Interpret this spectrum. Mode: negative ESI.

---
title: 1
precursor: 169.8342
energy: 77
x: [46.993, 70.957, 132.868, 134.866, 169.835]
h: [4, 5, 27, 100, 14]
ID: Likely inorganic or metal-containing ion. Confidence 0.80. Observed at 18.6 min.

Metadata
Organism: Escherichia coli
MS platform: Thermo Orbitrap Exploris 240
Preparation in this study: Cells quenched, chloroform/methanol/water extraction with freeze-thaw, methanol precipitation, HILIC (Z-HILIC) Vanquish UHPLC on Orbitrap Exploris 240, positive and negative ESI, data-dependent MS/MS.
Strain: clinical isolate
Treatment: untreated growth control
Material: bacterial cell pellet
Time: 4 h
Dataset: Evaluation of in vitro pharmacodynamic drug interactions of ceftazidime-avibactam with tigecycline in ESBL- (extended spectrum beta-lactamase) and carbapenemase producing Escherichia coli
